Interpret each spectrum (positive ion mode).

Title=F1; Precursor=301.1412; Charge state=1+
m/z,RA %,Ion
55.018,32,C3H3O+
57.069,100,C4H9+
66.046,25,
67.055,37,C5H7+
77.039,32,C6H5+
78.040,20,
79.055,26,C6H7+
91.054,43,C7H7+
105.070,42,C8H9+
108.070,22,
119.084,19,
129.069,21,C10H9+
133.103,23,
174.128,20,
$$$$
Best ion formula, uncertain: C16H22NaO4+. Eluted at 252 s.

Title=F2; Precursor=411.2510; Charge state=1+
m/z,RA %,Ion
55.029,11,
87.044,18,C4H7O2+
93.068,11,
100.077,9,
119.085,100,C9H11+
128.024,10,
131.085,20,C10H11+
155.044,17,
156.139,8,
165.009,15,
239.175,15,
244.068,7,
261.134,11,
303.148,8,
$$$$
Best ion formula, uncertain: C24H36NaO4+. This scan alone may not settle the call. Eluted at 253 s.

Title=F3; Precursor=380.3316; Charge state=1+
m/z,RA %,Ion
57.033,11,
98.097,11,C6H12N+
111.037,10,
197.119,38,C14H15N+•
224.143,34,C16H18N+
238.156,13,
266.192,21,C19H24N+
267.198,16,C19H25N+•
277.122,9,
280.207,9,C20H26N+
294.136,9,
294.220,14,C21H28N+ (C6H14 lost)
364.354,8,
380.330,100,C27H42N+ precursor
$$$$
Best ion formula, uncertain: C27H42N+. Eluted at 258 s.

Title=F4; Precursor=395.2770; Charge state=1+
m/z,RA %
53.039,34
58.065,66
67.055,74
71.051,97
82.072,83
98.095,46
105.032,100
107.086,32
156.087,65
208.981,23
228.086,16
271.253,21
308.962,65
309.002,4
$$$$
By mass alone: 107.086 C8H11+, 58.065 C3H8N+, 53.039 C4H5+. No confident formula. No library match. Eluted at 251 s.

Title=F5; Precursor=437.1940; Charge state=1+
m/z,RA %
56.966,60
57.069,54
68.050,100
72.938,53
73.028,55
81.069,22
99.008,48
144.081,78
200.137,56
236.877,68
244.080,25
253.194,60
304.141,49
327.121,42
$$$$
Best ion formula, uncertain: C24H30NaO6+. This scan alone may not settle the call. Eluted at 259 s.

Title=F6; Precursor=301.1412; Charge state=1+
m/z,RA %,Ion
54.033,9,
55.053,18,
57.070,100,C4H9+
67.055,10,C5H7+
69.070,9,C5H9+
77.037,17,
79.053,20,
91.053,8,C7H7+
93.071,11,C7H9+
95.050,11,C6H7O+
97.075,9,
106.078,20,C8H10+•
107.085,11,C8H11+
123.892,11,
$$$$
Best ion formula, uncertain: C16H22NaO4+. Eluted at 254 s.

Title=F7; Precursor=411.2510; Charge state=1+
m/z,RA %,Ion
55.055,64,C4H7+
57.070,30,C4H9+
72.936,16,
83.998,51,
91.054,100,C7H7+
105.068,21,
107.085,23,C8H11+
117.070,63,C9H9+
119.085,99,C9H11+
132.078,27,
199.010,14,
205.949,26,
221.128,18,
239.182,38,
$$$$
Best ion formula, uncertain: C24H36NaO4+. Eluted at 253 s.

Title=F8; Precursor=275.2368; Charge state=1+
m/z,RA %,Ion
55.054,11,C4H7+
57.070,100,C4H9+
58.074,10,
59.049,13,C3H7O+
67.053,14,
81.071,8,
94.073,13,
96.086,11,
109.077,9,
110.077,10,
120.088,13,
143.082,9,
158.893,13,
159.117,20,C12H15+
$$$$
Best ion formula, uncertain: C19H31O+. Eluted at 256 s.

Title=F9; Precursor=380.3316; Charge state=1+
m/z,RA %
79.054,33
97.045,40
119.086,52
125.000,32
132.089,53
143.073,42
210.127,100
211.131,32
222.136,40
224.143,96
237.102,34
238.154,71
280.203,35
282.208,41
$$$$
Best ion formula, uncertain: C27H42N+. Eluted at 258 s.

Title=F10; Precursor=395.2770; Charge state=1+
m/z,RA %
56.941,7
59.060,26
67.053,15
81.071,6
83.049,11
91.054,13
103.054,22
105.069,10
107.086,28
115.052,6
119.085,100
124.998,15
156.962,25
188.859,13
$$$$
By mass alone: 119.085 C9H11+, 107.086 C8H11+, 105.069 C8H9+, 103.054 C8H7+, 91.054 C7H7+, 81.071 C6H9+, 59.060 C2H7N2+. No confident formula. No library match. Eluted at 254 s.

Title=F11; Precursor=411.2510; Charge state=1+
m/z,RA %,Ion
57.069,12,C4H9+
89.059,19,
109.102,17,C8H13+
119.085,100,C9H11+
140.985,16,
162.948,30,
184.076,22,
199.110,17,C12H16NaO+
209.117,15,C12H17O3+
221.163,9,
263.187,19,
353.204,11,
356.154,13,
411.250,9,C24H36NaO4+ precursor
$$$$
Best ion formula, uncertain: C24H36NaO4+. This scan alone may not settle the call. Eluted at 253 s.

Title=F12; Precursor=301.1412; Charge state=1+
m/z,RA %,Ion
55.053,9,C4H7+
57.070,100,C4H9+
69.069,12,C5H9+
81.071,8,
85.065,12,C5H9O+
91.055,6,C7H7+
93.068,6,
95.084,9,
105.069,7,C8H9+
107.084,5,
117.068,8,
119.086,9,C9H11+
133.101,6,C10H13+
207.114,5,
$$$$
Ion C16H22NaO4+, likely [M+Na]+ of C16H22O4; structure open. Eluted at 254 s.

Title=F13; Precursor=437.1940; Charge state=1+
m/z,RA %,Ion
57.069,40,C4H9+
85.029,100,C4H5O2+
114.125,48,
129.070,38,C10H9+
144.101,20,
148.074,42,
161.103,21,
177.021,27,
184.072,30,
187.110,20,
223.056,32,
295.132,48,C19H19O3+
306.314,22,
368.222,26,
$$$$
Best ion formula, uncertain: C24H30NaO6+. This scan alone may not settle the call. Eluted at 259 s.
Structure candidates for C24H30O6 [M+Na]+, most likely first: Eplerenone, COC(=O)C1CC2=CC(=O)CCC2(C)C23OC2CC2(C)C(CCC24CCC(=O)O4)C13 (0.19); something else (0.81)

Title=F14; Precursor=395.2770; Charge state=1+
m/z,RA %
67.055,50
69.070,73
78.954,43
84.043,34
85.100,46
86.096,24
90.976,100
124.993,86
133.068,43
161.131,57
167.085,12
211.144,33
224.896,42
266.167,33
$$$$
By mass alone: 86.096 C5H12N+, 69.070 C5H9+, 67.055 C5H7+. Commonly read as 86.096 (leucine or isoleucine immonium), though other structures fit. No confident formula. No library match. Eluted at 251 s.

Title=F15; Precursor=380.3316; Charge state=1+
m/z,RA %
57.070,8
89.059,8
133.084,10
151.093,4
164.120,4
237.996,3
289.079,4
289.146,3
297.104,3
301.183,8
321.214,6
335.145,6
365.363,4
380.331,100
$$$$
Best ion formula, uncertain: C27H42N+. This scan alone may not settle the call. Eluted at 256 s.

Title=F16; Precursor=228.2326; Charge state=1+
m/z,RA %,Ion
57.071,72,C4H9+
69.069,13,C5H9+
88.076,23,C4H10NO+
97.100,13,C7H13+
102.091,18,C5H12NO+
103.095,8,
111.117,12,C8H15+
116.104,11,
128.064,13,
148.089,18,
157.102,13,
189.051,9,
190.108,9,
228.232,100,C14H30NO+ precursor
$$$$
[M+H]+ of C14H29NO; a weak lead is Tetradecanamide, CCCCCCCCCCCCCC(N)=O or something close to it. Eluted at 251 s.
Structure candidates for C14H29NO [M+H]+, most likely first: Tetradecanamide, CCCCCCCCCCCCCC(N)=O (0.57); NN-Dimethyllauramide, CCCCCCCCCCCC(=O)N(C)C (0.15); something else (0.28)

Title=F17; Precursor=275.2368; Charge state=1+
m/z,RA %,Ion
57.069,89,C4H9+
83.086,11,C6H11+
85.065,63,C5H9O+
105.069,20,C8H9+
121.100,9,C9H13+
133.100,12,C10H13+
141.126,18,
147.116,41,C11H15+
149.023,48,
162.089,14,
163.121,14,
181.156,11,
257.223,14,
275.237,100,C19H31O+ precursor
$$$$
Ion C19H31O+, likely [M+H]+ of C19H30O; structure open. Eluted at 255 s.
Structure candidates for C19H30O [M+H]+, most likely first: Androstenol, CC12C=CCC1C1CCC3CC(O)CCC3(C)C1CC2 (0.30); 1-(3,5-ditert-butylphenyl)-2,2-dimethylpropan-1-one, CC(C)(C)C(=O)c1cc(C(C)(C)C)cc(C(C)(C)C)c1 (0.06); something else (0.64)

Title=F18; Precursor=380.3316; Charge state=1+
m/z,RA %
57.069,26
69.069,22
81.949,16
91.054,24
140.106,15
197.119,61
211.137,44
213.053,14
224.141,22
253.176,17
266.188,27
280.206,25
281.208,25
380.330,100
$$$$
Best ion formula, uncertain: C27H42N+. This scan alone may not settle the call. Eluted at 256 s.

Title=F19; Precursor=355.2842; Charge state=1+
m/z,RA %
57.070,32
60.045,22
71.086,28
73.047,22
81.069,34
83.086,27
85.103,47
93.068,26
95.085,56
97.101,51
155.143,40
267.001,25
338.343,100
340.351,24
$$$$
Best ion formula, uncertain: C21H39O4+. Eluted at 252 s.

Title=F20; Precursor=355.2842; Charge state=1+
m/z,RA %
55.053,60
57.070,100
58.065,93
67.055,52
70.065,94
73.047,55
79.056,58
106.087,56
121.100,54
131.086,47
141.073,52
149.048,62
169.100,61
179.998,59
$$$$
By mass alone: 131.086 C10H11+, 106.087 C4H12NO2+, 70.065 C4H8N+, 58.065 C3H8N+, 57.070 C4H9+. Commonly read as 70.065 (proline immonium), though other structures fit. No confident formula. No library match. Eluted at 253 s.

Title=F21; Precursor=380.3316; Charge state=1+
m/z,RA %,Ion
116.048,19,
183.103,32,
187.121,19,
197.120,77,C14H15N+•
208.113,100,
209.114,38,
210.129,73,C15H16N+
211.131,24,
222.129,44,
223.137,19,
224.142,69,C16H18N+
266.190,69,C19H24N+
267.192,26,
280.206,63,C20H26N+
$$$$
Best ion formula, uncertain: C27H42N+. This scan alone may not settle the call. Eluted at 255 s.

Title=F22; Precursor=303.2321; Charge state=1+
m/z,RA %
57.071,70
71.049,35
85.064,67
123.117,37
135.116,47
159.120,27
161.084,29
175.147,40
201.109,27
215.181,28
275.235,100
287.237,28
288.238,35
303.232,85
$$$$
Best ion formula, uncertain: C20H31O2+. Eluted at 258 s.

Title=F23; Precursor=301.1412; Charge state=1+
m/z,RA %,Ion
57.070,100,C4H9+
84.960,17,
85.065,11,C5H9O+
93.069,15,C7H9+
95.049,12,C6H7O+
95.084,22,
121.099,18,
131.087,21,
134.103,11,
145.101,11,C11H13+
166.077,11,C13H10+•
192.044,12,
203.094,9,
207.116,9,C16H15+ (H7NaO4 lost)
$$$$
Best ion formula, uncertain: C16H22NaO4+. Eluted at 252 s.

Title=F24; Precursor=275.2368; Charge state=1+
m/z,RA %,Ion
55.019,11,C3H3O+
57.070,100,C4H9+
65.038,26,C5H5+
67.980,6,
79.054,23,C6H7+
81.070,39,C6H9+
91.054,40,C7H7+
105.046,11,
107.998,9,
109.066,8,
109.099,10,
128.060,8,
193.167,10,
201.045,13,
$$$$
Ion C19H31O+, likely [M+H]+ of C19H30O; structure open. Eluted at 257 s.

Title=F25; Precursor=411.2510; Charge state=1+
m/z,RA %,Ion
103.037,10,
112.088,8,
119.086,100,C9H11+
135.083,10,
155.070,13,C8H11O3+
171.138,17,C10H19O2+
184.072,9,
195.026,6,
206.043,6,
350.132,9,
350.782,15,
366.370,8,
368.175,7,
411.252,21,C24H36NaO4+ precursor
$$$$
Best ion formula, uncertain: C24H36NaO4+. Eluted at 251 s.

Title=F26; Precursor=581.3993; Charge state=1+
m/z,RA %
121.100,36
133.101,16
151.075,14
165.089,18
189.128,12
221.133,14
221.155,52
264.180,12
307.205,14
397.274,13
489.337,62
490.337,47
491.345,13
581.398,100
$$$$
Losses from the precursor: C3H9NO2 to 490.337. By mass alone: 133.101 C10H13+. No confident formula. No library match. Eluted at 250 s.

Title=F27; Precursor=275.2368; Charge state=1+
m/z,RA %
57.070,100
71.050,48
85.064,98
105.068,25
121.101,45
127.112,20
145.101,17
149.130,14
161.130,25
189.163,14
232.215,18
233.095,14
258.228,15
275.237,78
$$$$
By mass alone: 145.101 C11H13+, 121.101 C9H13+, 71.050 C4H7O+, 57.070 C4H9+. No confident formula. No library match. Eluted at 256 s.

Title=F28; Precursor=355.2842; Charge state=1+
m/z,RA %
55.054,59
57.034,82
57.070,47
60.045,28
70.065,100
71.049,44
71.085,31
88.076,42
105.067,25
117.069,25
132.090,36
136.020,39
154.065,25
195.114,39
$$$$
By mass alone: 117.069 C9H9+, 88.076 C4H10NO+, 71.085 C5H11+, 70.065 C4H8N+, 60.045 C2H6NO+, 57.070 C4H9+, 57.034 C3H5O+, 55.054 C4H7+. Commonly read as 70.065 (proline immonium), though other structures fit. No confident formula. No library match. Eluted at 253 s.

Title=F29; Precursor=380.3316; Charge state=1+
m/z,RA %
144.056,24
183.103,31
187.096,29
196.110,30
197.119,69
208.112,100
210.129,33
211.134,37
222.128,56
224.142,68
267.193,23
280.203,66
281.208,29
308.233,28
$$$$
Best ion formula, uncertain: C27H42N+. Some main peaks are unassigned, so the spectrum may be mixed. Eluted at 257 s.

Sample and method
Source: Tunicata
Acquired on: 6545 Q-TOF LC/MS
Preparation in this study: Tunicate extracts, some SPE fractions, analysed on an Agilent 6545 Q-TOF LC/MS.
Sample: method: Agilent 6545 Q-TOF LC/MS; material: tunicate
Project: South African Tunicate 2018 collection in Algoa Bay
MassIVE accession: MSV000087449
